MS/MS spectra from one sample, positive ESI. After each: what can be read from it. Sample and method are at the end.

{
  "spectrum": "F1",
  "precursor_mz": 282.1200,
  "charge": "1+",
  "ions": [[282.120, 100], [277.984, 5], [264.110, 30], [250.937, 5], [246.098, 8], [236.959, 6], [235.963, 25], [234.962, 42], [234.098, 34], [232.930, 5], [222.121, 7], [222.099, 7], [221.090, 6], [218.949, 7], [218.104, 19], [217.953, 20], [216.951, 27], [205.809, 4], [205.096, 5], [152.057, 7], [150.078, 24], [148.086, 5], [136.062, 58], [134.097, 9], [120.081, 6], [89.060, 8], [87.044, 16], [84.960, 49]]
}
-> C11H16N5O4+; most likely C11H15N5O4 as [M+H]+. No structure assigned. Confidence 0.79. RT 0.5 min.
Fragment ions: 87.044 = C4H7O2+; 89.060 = C4H9O2+; 120.081 = C8H10N+; 134.097 = C9H12N+; 136.062 = C5H6N5+; 148.086 = C8H10N3+; 150.078 = C6H8N5+; 152.057 = C5H6N5O+; 218.104 = C10H12N5O+ loss of CH2O2 + H2O; 221.090 = C9H11N5O2+•; 222.099 = C9H12N5O2+ loss of C2H4O2; 234.098 = C10H12N5O2+ loss of CH4O2; 246.098 = C11H12N5O2+ loss of 2 H2O; 264.110 = C11H14N5O3+ loss of H2O; 282.120 = C11H16N5O4+ (precursor)

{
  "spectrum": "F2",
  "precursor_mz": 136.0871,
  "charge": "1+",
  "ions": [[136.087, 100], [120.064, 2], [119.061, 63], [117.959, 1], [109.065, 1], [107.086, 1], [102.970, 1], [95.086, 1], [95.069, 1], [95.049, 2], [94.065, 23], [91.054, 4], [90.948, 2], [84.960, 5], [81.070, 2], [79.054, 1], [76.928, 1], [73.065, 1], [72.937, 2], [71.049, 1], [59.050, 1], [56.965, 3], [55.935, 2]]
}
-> Ion formula probably C7H10N3+. This spectrum alone may not be enough to confirm it. Confidence 0.79. RT 0.5 min.
Fragment ions: 94.065 = C6H8N+ loss of CH2N2; 119.061 = C7H7N2+ loss of NH3; 136.087 = C7H10N3+ (precursor)
Structure candidates for C7H9N3 [M+H]+, most likely first: 0.10 2-phenylguanidine, NC(N)=Nc1ccccc1; 0.08 4-aminobenzenecarboximidamide, N=C(N)c1ccc(N)cc1; 0.82 not listed

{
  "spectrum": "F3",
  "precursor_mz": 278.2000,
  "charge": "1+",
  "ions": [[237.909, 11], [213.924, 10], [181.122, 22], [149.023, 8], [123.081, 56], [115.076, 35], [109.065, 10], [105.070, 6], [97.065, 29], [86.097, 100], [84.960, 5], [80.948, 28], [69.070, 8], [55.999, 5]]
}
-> Fragments with one fitting formula: 86.097 C5H12N+, 69.070 C5H9+. Often a marker: 86.097 (leucine or isoleucine immonium); isomers are possible. RT 1.9 min.

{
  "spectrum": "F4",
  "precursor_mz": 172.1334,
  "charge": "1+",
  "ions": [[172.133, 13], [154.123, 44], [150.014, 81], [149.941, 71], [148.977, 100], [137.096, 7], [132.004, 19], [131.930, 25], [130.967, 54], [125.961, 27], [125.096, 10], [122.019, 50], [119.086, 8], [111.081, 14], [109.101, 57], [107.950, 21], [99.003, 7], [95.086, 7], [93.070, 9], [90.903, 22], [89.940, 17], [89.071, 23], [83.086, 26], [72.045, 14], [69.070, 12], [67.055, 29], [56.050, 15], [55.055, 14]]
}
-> Ion formula C9H18NO2+; adduct and structure open. Some main peaks are unassigned, so the spectrum may be mixed. RT 1.9 min.

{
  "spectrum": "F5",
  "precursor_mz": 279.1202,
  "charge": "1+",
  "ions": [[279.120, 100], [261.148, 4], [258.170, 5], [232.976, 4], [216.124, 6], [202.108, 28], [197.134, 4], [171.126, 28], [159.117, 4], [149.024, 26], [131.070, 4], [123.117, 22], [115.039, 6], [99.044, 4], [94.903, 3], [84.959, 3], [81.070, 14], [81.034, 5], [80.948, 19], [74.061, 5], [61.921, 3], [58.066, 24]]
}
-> Ion formula probably C13H20NaO5+. This scan alone may not settle the call. RT 2.3 min.

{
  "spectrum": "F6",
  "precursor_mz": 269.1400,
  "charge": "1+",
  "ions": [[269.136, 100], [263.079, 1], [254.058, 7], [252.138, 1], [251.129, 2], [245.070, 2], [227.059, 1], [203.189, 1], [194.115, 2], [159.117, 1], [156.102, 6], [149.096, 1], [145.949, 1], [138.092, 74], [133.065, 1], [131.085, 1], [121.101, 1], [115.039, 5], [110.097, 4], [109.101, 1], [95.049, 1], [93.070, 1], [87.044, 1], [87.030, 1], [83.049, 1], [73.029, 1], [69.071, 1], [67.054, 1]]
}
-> Fragments with one fitting formula: 115.039 C5H7O3+, 110.097 C7H12N+. Ranked ion formulas (unconfirmed): C15H17N4O+ (62% of fragment height). RT 2.4 min.

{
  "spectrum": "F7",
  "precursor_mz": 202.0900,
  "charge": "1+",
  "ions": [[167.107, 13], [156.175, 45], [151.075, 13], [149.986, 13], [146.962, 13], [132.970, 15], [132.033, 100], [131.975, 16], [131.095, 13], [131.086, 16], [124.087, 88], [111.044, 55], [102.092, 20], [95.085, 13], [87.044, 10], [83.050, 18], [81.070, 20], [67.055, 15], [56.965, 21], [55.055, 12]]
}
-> Fragments with one fitting formula: 102.092 C5H12NO+, 95.085 C7H11+, 87.044 C4H7O2+, 83.050 C5H7O+, 81.070 C6H9+, 67.055 C5H7+, 55.055 C4H7+. RT 2.7 min.

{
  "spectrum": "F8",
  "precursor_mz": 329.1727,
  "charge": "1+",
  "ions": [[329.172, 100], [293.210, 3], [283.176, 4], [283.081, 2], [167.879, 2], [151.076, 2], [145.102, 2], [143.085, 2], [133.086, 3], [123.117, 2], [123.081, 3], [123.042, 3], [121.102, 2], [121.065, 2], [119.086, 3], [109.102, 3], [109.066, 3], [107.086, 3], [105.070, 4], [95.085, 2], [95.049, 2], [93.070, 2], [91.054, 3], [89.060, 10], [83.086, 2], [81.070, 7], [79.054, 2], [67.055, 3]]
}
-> C18H26NaO4+; most likely C18H26O4 as [M+Na]+. No structure assigned. This scan alone may not settle the call. Confidence 0.81. RT 2.9 min.
Fragment ions: 67.055 = C5H7+; 79.054 = C6H7+; 81.070 = C6H9+; 83.086 = C6H11+; 91.054 = C7H7+; 93.070 = C7H9+; 95.049 = C6H7O+; 95.085 = C7H11+; 105.070 = C8H9+; 107.086 = C8H11+; 109.066 = C7H9O+; 109.102 = C8H13+; 119.086 = C9H11+; 121.065 = C8H9O+; 121.102 = C9H13+; 123.042 = C5H8NaO2+; 123.081 = C8H11O+; 123.117 = C9H15+; 143.085 = C11H11+; 145.102 = C11H13+; 151.076 = C9H11O2+; 329.172 = C18H26NaO4+ (precursor)

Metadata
Source given for the study: environmental samples
Mass spectrometer: Q Exactive
Preparation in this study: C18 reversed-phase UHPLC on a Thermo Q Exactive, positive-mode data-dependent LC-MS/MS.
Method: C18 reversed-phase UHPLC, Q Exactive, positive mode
Data set: EMP 500 Metabolomics
Keywords: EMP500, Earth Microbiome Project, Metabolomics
